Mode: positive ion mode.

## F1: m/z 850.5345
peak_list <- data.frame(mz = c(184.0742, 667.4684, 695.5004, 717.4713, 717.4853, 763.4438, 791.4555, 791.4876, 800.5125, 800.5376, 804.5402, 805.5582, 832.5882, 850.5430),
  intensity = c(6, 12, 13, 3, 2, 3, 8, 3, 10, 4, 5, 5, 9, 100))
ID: Tentatively the lipid PC 40:9 (C48H78NO8P, [M+Na]+). It comes off at 332 s.

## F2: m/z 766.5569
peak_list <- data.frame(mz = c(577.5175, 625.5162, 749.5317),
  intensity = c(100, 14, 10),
  assignment = c("C37H69O4+ loss of C3H12NO6P", "C34H74O7P+ loss of C6H7NO3", "C40H78O10P+ loss of NH3"))
ID: Ion formula probably C40H81NO10P+. It comes off at 346 s.

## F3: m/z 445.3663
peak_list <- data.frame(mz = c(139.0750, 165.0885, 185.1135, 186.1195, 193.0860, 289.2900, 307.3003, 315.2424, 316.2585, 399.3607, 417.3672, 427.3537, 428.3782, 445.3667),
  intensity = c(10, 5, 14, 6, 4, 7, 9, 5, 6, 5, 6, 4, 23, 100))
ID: Ion formula probably C29H49O3+. The call may need more than this one scan. It comes off at 330 s.

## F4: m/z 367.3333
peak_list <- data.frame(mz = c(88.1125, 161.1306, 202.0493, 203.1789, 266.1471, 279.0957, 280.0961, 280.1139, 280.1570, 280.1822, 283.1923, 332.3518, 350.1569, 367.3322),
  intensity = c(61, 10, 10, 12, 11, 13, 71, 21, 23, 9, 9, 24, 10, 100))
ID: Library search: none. No confident formula. Fragments with one fitting formula: 88.1125 C5H14N+. It comes off at 322 s.

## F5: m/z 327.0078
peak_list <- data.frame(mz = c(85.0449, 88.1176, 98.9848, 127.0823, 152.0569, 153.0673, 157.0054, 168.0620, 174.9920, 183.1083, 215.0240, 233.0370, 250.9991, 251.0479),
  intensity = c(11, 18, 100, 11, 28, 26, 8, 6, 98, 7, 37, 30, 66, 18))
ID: Likely formula C9H18Cl3O4P ([M+H]+, ion C9H19Cl3O4P+). It comes off at 299 s.

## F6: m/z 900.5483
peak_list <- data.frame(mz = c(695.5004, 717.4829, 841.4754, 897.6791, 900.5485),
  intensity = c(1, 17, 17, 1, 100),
  assignment = c(NA, NA, "C49H71NaO8P+ loss of C3H9N", NA, "C52H80NNaO8P+ precursor"))
ID: Ion formula probably C52H80NNaO8P+. This ion alone may not settle the call. Confidence 0.55. It comes off at 334 s.

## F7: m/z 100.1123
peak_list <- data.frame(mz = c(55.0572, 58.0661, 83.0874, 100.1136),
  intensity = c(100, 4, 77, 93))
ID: Ion formula C6H14N+; adduct and structure open. It comes off at 302 s.

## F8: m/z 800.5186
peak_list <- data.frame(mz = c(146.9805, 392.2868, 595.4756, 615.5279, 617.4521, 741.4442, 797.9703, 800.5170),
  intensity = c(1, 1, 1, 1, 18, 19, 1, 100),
  assignment = c(NA, NA, NA, NA, NA, "C41H67NaO8P+ loss of C3H9N", NA, "C44H76NNaO8P+ precursor"))
ID: Tentatively the lipid PC 36:6 (C44H76NO8P, [M+Na]+). Confidence 0.60. It comes off at 328 s.

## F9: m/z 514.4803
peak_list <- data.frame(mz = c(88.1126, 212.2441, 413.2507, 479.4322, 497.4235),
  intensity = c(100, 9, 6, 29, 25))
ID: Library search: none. Formula candidates: C31H64NO4+, score 0.34. Fragments with one fitting formula: 88.1126 C5H14N+. It comes off at 330 s.

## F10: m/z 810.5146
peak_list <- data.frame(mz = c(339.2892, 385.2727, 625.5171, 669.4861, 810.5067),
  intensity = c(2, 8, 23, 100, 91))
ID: Tentatively the lipid PS 36:3 (C42H76NO10P, [M+Na]+). What was isolated is the M+2 isotope of that ion. Confidence 0.50. It comes off at 321 s.

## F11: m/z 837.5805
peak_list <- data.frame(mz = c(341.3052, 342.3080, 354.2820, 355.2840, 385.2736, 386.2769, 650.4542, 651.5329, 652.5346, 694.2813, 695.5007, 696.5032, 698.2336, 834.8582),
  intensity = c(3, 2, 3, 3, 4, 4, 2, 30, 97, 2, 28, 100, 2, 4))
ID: Ion formula probably C46H86KO10+. This ion alone may not settle the call. It comes off at 344 s.

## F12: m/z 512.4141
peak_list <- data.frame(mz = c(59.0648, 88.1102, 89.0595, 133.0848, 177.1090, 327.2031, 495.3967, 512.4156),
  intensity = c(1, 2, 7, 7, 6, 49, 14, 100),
  assignment = c(NA, NA, "C4H9O2+", NA, NA, "C14H31O8+ loss of C12H27N", NA, "C26H58NO8+ precursor"))
ID: Ion formula probably C26H58NO8+. A better scan would help confirm this. Confidence 0.77. It comes off at 317 s.
Ranked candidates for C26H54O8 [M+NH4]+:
  Dodecylheptaglycol, CCCCCCCCCCCCOCCOCCOCCOCCOCCOCCOCCO 11%
  CCCCCCCCCCC(C)OCCOCCOCCOCCOCCOCCOCCO (in silico) 3%
  not listed 86%

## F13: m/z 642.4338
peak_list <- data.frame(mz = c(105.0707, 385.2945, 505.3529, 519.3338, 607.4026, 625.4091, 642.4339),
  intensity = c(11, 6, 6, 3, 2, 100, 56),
  assignment = c("C8H9+", "C22H41O5+", "C30H49O6+ loss of C8H11NO", NA, NA, "C38H57O7+ loss of NH3", "C38H60NO7+ precursor"))
ID: Ion formula probably C38H60NO7+. Confidence 0.51. It comes off at 295 s.
Ranked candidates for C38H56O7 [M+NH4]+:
  CCCCCCCCCCCCCCCC(=O)OCC(O)C1OC(c2ccc(C)cc2)OC2COC(c3ccc(C)cc3)OC21 (in silico) 10%
  not listed 90%

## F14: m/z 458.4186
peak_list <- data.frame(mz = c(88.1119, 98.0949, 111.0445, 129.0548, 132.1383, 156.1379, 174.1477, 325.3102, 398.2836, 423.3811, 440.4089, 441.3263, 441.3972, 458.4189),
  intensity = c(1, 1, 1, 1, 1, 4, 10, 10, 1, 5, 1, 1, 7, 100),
  assignment = c("C5H14N+", NA, "C6H7O2+", "C6H9O3+", "C7H18NO+", "C9H18NO+", NA, "C21H41O2+ loss of C6H15NO2", NA, "C27H51O3+ loss of H2O + NH3", "C27H54NO3+ loss of H2O", NA, "C27H53O4+ loss of NH3", "C27H56NO4+ precursor"))
ID: Ion formula probably C27H56NO4+. Confidence 0.71. It comes off at 302 s.

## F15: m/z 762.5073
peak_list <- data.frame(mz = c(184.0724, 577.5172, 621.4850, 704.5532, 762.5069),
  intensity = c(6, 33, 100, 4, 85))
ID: Ion formula C43H73NO8P+; adduct and structure open. A better scan would help confirm this. It comes off at 346 s.

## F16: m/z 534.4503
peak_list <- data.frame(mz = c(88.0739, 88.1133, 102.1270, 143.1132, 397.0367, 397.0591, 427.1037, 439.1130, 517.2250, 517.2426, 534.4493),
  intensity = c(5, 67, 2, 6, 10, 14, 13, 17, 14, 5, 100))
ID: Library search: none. Formula candidates: C33H60NO4+, score 0.08. Fragments with one fitting formula: 88.1133 C5H14N+. It comes off at 320 s.

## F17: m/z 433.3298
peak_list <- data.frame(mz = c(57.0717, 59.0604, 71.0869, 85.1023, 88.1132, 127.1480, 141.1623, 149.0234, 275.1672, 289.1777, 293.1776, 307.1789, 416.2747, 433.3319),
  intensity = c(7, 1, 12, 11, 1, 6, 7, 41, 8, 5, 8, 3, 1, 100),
  assignment = c(NA, NA, NA, "C6H13+", NA, "C9H19+", NA, "C8H5O3+", NA, NA, NA, NA, NA, "C27H45O4+ precursor"))
ID: Likely formula C27H44O4 ([M+H]+, ion C27H45O4+). Likely class: Benzene and substituted derivatives. A better scan would help confirm this. Confidence 0.92. It comes off at 304 s.

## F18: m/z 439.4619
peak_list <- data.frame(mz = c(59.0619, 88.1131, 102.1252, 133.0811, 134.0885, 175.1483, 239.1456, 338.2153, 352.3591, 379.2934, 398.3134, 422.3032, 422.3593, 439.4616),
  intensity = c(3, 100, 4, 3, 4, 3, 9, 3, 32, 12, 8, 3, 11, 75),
  assignment = c(NA, "C5H14N+", NA, NA, NA, NA, NA, NA, "C23H46NO+ loss of C5H13N", NA, NA, NA, NA, "C28H59N2O+ precursor"))
ID: Ion formula C28H59N2O+; adduct and structure open. A better scan would help confirm this. Confidence 0.91. It comes off at 310 s.

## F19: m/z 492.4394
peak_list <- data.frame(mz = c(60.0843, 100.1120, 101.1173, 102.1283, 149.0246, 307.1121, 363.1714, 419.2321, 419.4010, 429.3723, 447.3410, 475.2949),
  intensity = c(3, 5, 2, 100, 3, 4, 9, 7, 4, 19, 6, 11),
  assignment = c(NA, NA, NA, NA, NA, NA, NA, NA, NA, "C29H49O2+ loss of C2H9NO", NA, NA))
ID: Ion formula probably C31H58NO3+. Confidence 0.78. It comes off at 328 s.

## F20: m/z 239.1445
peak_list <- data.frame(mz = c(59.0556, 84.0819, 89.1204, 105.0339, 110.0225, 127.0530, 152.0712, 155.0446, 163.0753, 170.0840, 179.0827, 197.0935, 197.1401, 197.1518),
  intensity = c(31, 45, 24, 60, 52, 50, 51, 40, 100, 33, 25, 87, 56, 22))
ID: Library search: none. No confident formula. It comes off at 292 s.

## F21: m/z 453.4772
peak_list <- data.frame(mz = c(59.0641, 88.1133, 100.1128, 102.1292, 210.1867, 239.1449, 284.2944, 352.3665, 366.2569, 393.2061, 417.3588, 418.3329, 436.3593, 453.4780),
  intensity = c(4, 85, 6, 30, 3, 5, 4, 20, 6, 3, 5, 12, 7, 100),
  assignment = c(NA, "C5H14N+", "C6H14N+", NA, "C13H24NO+", NA, "C18H38NO+ loss of C11H23N", NA, NA, NA, NA, NA, NA, "C29H61N2O+ precursor"))
ID: Ion formula probably C29H61N2O+. A better scan would help confirm this. Confidence 0.71. It comes off at 307 s.

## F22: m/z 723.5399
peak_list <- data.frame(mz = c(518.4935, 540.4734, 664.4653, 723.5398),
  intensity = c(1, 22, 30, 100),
  assignment = c(NA, NA, "C36H68NNaO6P+ loss of C3H9N", "C39H77N2NaO6P+ precursor"))
ID: Tentatively the lipid SM 34:2;O2 (C39H77N2O6P, [M+Na]+). Confidence 0.55. It comes off at 320 s.

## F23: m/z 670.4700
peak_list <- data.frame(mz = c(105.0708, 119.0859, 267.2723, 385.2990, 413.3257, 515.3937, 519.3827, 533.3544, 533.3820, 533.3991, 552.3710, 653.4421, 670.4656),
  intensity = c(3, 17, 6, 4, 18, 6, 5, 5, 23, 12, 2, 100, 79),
  assignment = c(NA, "C9H11+", NA, NA, "C24H45O5+", "C29H55O7+ loss of C11H9N", "C35H51O3+ loss of C5H13NO4", NA, "C32H53O6+ loss of C8H11NO", "C36H53O3+ loss of C4H11NO4", NA, "C40H61O7+ loss of NH3", "C40H64NO7+ precursor"))
ID: Likely formula C40H60O7 ([M+NH4]+, ion C40H64NO7+). Confidence 0.77. It comes off at 326 s.
Ranked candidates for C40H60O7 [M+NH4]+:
  CCCCCCCCCCCCCCCCCC(=O)OCC(O)C1OC(c2ccc(C)cc2)OC2COC(c3ccc(C)cc3)OC21 30%
  CCCCCCCCCCCCCCCCCC(=O)OCC(O)C1OC(c2ccc(C)c(C)c2)OC2COC(c3ccccc3)OC21 (in silico) 3%
  CCCCCCCCCCCCCCCC(=O)OCC(O)C1OC(c2ccc(CC)cc2)OC2COC(c3ccc(CC)cc3)OC21 (in silico) 3%
  not listed 64%

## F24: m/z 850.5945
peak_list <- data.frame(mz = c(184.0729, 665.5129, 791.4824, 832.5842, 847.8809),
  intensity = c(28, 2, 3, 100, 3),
  assignment = c("C5H15NO4P+", NA, NA, "C48H83NO8P+ loss of H2O", NA))
ID: Likely formula C48H84NO9P ([M+H]+, ion C48H85NO9P+). Likely class: Glycerophospholipids. Confidence 0.80. It comes off at 308 s.

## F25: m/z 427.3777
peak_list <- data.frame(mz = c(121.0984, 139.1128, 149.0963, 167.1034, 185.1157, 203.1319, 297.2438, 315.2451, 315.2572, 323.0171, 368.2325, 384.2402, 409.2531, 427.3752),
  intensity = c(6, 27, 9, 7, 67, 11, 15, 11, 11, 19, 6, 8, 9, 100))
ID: Ion formula C26H51O4+; adduct and structure open. A better scan would help confirm this. It comes off at 330 s.

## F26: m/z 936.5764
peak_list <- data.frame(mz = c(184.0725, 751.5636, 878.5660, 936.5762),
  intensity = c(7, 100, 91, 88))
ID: Ion formula probably C54H83NO10P+. It comes off at 329 s.

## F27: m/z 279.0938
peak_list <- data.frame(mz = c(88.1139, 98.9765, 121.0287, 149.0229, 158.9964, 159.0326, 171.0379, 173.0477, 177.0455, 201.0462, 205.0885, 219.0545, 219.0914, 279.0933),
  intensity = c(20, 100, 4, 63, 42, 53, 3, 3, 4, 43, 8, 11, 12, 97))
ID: Ion formula C18H16OP+; adduct and structure open. Much of the strong signal is not assigned to this ion. It comes off at 320 s.

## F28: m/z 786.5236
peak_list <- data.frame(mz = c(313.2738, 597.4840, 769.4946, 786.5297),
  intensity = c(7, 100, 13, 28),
  assignment = c("C19H37O3+", NA, NA, "C42H77NO10P+ precursor"))
ID: Ion formula probably C42H77NO10P+. It comes off at 293 s.

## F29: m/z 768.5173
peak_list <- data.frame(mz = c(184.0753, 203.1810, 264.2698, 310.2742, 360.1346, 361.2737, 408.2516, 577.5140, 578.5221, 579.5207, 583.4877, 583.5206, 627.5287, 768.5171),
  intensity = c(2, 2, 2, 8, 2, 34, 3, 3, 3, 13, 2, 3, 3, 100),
  assignment = c("C12H10NO+", "C15H23+", "C18H34N+", "C19H36NO2+", "C19H23NO4P+", "C23H37O3+", NA, NA, NA, NA, "C35H68O4P+ loss of C7H7NO5", "C36H72O3P+ loss of C6H3NO6", NA, "C42H75NO9P+ precursor"))
ID: Tentatively the lipid PS O-36:5 (C42H74NO9P, [M+H]+). Confidence 0.53. It comes off at 331 s.

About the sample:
Organism or sample type: Mus musculus
This injection: health: control; genotype: db/m; material: retina; enos background: +/+
Title: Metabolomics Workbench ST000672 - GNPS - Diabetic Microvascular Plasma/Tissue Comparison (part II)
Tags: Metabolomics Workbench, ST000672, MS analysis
